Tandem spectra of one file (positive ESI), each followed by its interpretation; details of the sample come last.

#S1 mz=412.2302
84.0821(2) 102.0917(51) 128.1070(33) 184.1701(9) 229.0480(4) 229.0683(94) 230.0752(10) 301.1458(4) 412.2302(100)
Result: Ion C19H35NNaO7+, likely [M+Na]+ of C19H35NO7; structure open. This ion alone may not settle the call. Estimated probability 0.77. RT 1.7 min.
Peak assignments: m/z 102.0917 C5H12NO+ | m/z 128.1070 C7H14NO+ | m/z 184.1701 C11H22NO+ | m/z 229.0683 C8H14NaO6+ | m/z 412.2302 C19H35NNaO7+ precursor

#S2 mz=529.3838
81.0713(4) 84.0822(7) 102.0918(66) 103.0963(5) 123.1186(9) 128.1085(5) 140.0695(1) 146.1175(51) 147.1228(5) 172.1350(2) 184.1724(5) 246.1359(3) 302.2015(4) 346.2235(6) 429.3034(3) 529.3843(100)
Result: Ion formula C28H53N2O7+; adduct and structure open. This scan alone may not settle the call. Estimated probability 0.92. RT 1.8 min.
Peak assignments: m/z 102.0918 C5H12NO+ | m/z 146.1175 C7H16NO2+ | m/z 346.2235 C17H32NO6+ | m/z 529.3843 C28H53N2O7+ precursor

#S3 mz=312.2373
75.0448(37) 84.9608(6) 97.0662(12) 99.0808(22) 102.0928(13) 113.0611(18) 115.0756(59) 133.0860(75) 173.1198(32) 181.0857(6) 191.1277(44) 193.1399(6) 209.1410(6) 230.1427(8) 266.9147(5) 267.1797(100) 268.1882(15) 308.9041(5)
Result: Ion C14H34NO6+, likely [M+NH4]+ of C14H30O6; structure open. This scan alone may not settle the call. Estimated probability 0.81. RT 1.9 min.
Peak assignments: m/z 75.0448 C3H7O2+ | m/z 99.0808 C6H11O+ | m/z 115.0756 C6H11O2+ | m/z 133.0860 C6H13O3+ | m/z 267.1797 C12H27O6+ loss of C2H7N

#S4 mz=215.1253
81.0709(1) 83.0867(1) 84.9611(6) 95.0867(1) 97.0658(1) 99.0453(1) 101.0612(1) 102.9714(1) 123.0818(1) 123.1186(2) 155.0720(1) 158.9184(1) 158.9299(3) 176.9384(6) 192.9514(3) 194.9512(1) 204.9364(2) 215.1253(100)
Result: Tentative composition C9H20NaO4+. This spectrum alone may not be enough to confirm it. RT 1.8 min.

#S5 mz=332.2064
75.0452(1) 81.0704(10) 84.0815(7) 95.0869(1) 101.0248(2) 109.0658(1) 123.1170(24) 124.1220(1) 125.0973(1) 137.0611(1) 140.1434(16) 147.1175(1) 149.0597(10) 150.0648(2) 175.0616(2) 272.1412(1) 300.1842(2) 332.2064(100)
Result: Ion C16H30NO6+, likely [M+H]+ of C16H29NO6; structure open. Estimated probability 0.76. RT 1.7 min.
Peak assignments: m/z 75.0452 C3H7O2+ | m/z 81.0704 C6H9+ | m/z 84.0815 C5H10N+ | m/z 109.0658 C7H9O+ | m/z 125.0973 C8H13O+ | m/z 137.0611 C8H9O2+ | m/z 140.1434 C9H18N+ | m/z 147.1175 C11H15+ | m/z 149.0597 C9H9O2+ | m/z 332.2064 C16H30NO6+ precursor
Structure candidates for C16H29NO6 [M+H]+, most likely first: CC1(C)CC(OC(=O)CCC(=O)OCC(O)CO)CC(C)(C)N1 (in silico) 11% | CC1(C)CC(OC(=O)CCC(=O)OC(CO)CO)CC(C)(C)N1 (in silico) 3% | other 86%

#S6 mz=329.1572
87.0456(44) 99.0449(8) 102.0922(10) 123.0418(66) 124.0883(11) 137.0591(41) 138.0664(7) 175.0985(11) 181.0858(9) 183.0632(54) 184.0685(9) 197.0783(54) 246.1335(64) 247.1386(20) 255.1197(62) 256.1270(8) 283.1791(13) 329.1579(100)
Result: Tentative composition C15H22N4NaO3+. This ion alone may not settle the call. Estimated probability 0.53. RT 1.8 min.
Peak assignments: m/z 99.0449 C5H7O2+ | m/z 102.0922 C5H12NO+ | m/z 123.0418 C5H8NaO2+ | m/z 138.0664 C6H8N3O+ | m/z 175.0985 C9H11N4+ | m/z 181.0858 C10H13O3+ | m/z 246.1335 C12H19N2NaO2+• | m/z 329.1579 C15H22N4NaO3+ precursor

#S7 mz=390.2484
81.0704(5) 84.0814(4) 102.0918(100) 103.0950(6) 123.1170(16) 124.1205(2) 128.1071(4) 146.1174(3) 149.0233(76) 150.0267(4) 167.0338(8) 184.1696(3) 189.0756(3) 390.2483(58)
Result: Ion C19H36NO7+, likely [M+H]+ of C19H35NO7; structure open. Estimated probability 0.83. RT 1.7 min.
Peak assignments: m/z 81.0704 C6H9+ | m/z 84.0814 C5H10N+ | m/z 102.0918 C5H12NO+ | m/z 128.1071 C7H14NO+ | m/z 149.0233 C8H5O3+ | m/z 167.0338 C8H7O4+ | m/z 390.2483 C19H36NO7+ precursor
Structure candidates for C19H35NO7 [M+H]+, most likely first: CC1(C)CC(OC(=O)CCC(=O)OCCOCCO)CC(C)(C)N1CCO (in silico) 16% | other 84%

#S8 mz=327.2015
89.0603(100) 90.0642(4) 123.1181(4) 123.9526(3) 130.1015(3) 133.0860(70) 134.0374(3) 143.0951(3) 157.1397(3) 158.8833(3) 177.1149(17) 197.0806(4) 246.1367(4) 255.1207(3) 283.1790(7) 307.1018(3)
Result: Best structure, with high confidence: heptaethylene glycol, OCCOCCOCCOCCOCCOCCOCCO (C14H30O8, [M+H]+). This scan alone may not settle the call. Estimated probability 0.91. RT 1.9 min.
Peak assignments: m/z 89.0603 C4H9O2+ (*CCOCCO) | m/z 133.0860 C6H13O3+ (*CCOCCOCCO)
Structure candidates for C14H30O8 [M+H]+, most likely first: heptaethylene glycol, OCCOCCOCCOCCOCCOCCOCCO 91% | other 9%

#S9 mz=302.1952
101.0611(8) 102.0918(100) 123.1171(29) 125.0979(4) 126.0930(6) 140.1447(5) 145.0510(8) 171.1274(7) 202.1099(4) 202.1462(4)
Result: Fragments with one fitting formula: 102.0918 C5H12NO+. Formula candidates: C15H28NO5+ (score 0.13, explains 45%). RT 2.0 min.

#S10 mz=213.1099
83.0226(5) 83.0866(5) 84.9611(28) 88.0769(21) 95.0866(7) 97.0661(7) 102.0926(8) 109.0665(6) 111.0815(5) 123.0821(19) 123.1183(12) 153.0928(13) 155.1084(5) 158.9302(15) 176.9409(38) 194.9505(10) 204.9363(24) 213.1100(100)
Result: Unknown. RT 1.7 min.

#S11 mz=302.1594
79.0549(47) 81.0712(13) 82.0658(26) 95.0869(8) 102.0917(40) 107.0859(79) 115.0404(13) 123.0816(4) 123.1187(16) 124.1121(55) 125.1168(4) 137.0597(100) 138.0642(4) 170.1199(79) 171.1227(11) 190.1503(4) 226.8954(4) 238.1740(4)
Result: Fragments with one fitting formula: 124.1121 C8H14N+, 107.0859 C8H11+, 102.0917 C5H12NO+, 82.0658 C5H8N+, 79.0549 C6H7+. RT 1.8 min.

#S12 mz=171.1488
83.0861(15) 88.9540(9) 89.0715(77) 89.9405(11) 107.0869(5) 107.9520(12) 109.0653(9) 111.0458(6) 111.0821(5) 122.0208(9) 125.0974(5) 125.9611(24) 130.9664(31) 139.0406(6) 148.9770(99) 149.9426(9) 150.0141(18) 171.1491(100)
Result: Tentative composition C9H19N2O+. RT 1.7 min.

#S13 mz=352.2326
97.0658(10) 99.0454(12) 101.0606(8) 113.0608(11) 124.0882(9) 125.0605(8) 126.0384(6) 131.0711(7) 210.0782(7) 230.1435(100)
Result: Fragments with one fitting formula: 131.0711 C6H11O3+, 125.0605 C7H9O2+, 113.0608 C6H9O2+, 101.0606 C5H9O2+, 97.0658 C6H9O+. RT 1.8 min.

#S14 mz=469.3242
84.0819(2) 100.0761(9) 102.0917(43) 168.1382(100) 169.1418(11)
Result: Fragments with one fitting formula: 102.0917 C5H12NO+, 100.0761 C5H10NO+. Formula candidates: C29H45N2OS+ (score 0.18, explains 71%). RT 2.0 min.

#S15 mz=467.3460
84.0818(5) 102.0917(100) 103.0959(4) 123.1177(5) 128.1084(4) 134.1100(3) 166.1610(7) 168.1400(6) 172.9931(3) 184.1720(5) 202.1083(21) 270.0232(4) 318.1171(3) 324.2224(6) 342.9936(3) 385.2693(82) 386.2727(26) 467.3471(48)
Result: Tentative composition C26H47N2O5+. This ion alone may not settle the call. Estimated probability 0.68. RT 1.8 min.
Peak assignments: m/z 84.0818 C5H10N+ | m/z 102.0917 C5H12NO+ | m/z 202.1083 C9H16NO4+ | m/z 385.2693 C20H37N2O5+ loss of C6H10 | m/z 467.3471 C26H47N2O5+ precursor

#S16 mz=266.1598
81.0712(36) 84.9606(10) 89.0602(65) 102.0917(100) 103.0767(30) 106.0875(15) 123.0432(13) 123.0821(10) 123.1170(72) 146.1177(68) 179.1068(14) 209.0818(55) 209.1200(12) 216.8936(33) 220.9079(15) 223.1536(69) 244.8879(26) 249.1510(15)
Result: Tentative composition C11H24NO6+. Estimated probability 0.64. RT 1.8 min.
Peak assignments: m/z 89.0602 C4H9O2+ | m/z 223.1536 C10H23O5+ loss of HNCO

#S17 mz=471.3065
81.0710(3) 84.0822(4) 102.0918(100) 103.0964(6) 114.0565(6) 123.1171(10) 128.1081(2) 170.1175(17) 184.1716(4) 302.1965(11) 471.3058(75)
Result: Ion C24H43N2O7+, likely [M+H]+ of C24H42N2O7; structure open. Estimated probability 0.78. RT 1.7 min.
Peak assignments: m/z 102.0918 C5H12NO+ | m/z 170.1175 C9H16NO2+ | m/z 302.1965 C15H28NO5+ | m/z 471.3058 C24H43N2O7+ precursor

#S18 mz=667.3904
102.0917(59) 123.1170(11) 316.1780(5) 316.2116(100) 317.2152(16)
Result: Fragments with one fitting formula: 102.0917 C5H12NO+. RT 1.8 min.

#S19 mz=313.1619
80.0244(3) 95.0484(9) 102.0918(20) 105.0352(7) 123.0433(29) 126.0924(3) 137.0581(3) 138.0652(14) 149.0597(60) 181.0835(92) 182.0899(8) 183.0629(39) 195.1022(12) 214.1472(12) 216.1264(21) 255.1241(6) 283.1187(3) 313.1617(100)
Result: Tentative composition C14H26NaO6+. This scan alone may not settle the call. Estimated probability 0.74. RT 1.7 min.
Peak assignments: m/z 95.0484 C6H7O+ | m/z 149.0597 C9H9O2+ | m/z 181.0835 C8H14NaO3+ | m/z 183.0629 C7H12NaO4+ | m/z 195.1022 C11H15O3+ | m/z 313.1617 C14H26NaO6+ precursor

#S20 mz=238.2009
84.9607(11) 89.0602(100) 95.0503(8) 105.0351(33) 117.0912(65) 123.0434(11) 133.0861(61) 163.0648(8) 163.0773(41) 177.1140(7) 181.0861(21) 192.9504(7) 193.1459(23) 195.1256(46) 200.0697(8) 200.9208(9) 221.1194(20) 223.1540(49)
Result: Ion C11H28NO4+, likely [M+NH4]+ of C11H24O4; structure open. Much of the strong signal is not assigned to this ion. RT 1.9 min.

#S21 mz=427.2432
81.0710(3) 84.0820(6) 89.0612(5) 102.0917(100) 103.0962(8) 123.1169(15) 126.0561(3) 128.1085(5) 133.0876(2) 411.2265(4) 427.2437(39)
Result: Fragments with one fitting formula: 102.0917 C5H12NO+. Formula candidates: C21H35N2O7+ (score 0.11, explains 45%). RT 2.0 min.

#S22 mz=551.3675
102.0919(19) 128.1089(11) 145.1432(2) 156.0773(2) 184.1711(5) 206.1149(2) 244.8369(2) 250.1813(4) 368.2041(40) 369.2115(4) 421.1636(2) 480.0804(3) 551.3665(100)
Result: Ion C28H52N2NaO7+, likely [M+Na]+ of C28H52N2O7; structure open. This ion alone may not settle the call. Estimated probability 0.86. RT 1.8 min.
Peak assignments: m/z 102.0919 C5H12NO+ | m/z 184.1711 C11H22NO+ | m/z 206.1149 C10H17NNaO2+ | m/z 250.1813 C15H24NO2+ | m/z 368.2041 C17H31NNaO6+ | m/z 551.3665 C28H52N2NaO7+ precursor

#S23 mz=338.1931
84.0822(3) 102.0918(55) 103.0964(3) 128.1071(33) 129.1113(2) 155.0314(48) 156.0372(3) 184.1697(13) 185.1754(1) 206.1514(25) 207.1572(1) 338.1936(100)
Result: Tentative composition C16H29NNaO5+. Estimated probability 0.64. RT 1.8 min.
Peak assignments: m/z 102.0918 C5H12NO+ | m/z 128.1071 C7H14NO+ | m/z 155.0314 C5H8NaO4+ | m/z 184.1697 C11H22NO+ | m/z 206.1514 C11H21NNaO+ | m/z 338.1936 C16H29NNaO5+ precursor
Structure candidates for C16H29NO5 [M+Na]+, most likely first: COC(=O)CCC(=O)OC1CC(C)(C)N(CCO)C(C)(C)C1 (in silico) 12% | other 88%

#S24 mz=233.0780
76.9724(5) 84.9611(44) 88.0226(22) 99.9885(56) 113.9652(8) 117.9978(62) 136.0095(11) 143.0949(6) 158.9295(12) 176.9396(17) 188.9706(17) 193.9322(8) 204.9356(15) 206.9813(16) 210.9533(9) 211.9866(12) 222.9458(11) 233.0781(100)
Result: Tentative composition C11H14NaO4+. This ion alone may not settle the call. Much of the strong signal is not assigned to this ion. RT 1.7 min.

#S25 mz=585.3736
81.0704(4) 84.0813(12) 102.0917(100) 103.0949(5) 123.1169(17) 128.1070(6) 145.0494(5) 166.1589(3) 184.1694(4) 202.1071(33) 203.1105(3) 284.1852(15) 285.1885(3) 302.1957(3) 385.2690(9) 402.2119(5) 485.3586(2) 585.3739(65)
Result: Tentative composition C30H53N2O9+. Estimated probability 0.69. RT 1.9 min.
Peak assignments: m/z 81.0704 C6H9+ | m/z 84.0813 C5H10N+ | m/z 102.0917 C5H12NO+ | m/z 128.1070 C7H14NO+ | m/z 145.0494 C6H9O4+ | m/z 184.1694 C11H22NO+ | m/z 202.1071 C9H16NO4+ | m/z 284.1852 C15H26NO4+ | m/z 385.2690 C20H37N2O5+ | m/z 402.2119 C19H32NO8+ | m/z 585.3739 C30H53N2O9+ precursor
Structure candidates for C30H52N2O9 [M+H]+, most likely first: CC1(C)CC(OC(=O)CCC(=O)OC2CC(C)(C)N(CCOC(=O)CCC(=O)O)C(C)(C)C2)CC(C)(C)N1CCO (in silico) 10% | other 90%

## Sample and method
Listed for the study as a whole: Homo sapiens, environmental samples
Mass spectrometer: Orbitrap (Q-Exactive)
Study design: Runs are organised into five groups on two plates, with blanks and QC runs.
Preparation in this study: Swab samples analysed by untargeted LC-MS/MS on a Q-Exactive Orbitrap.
Run details: material: swab
Accession: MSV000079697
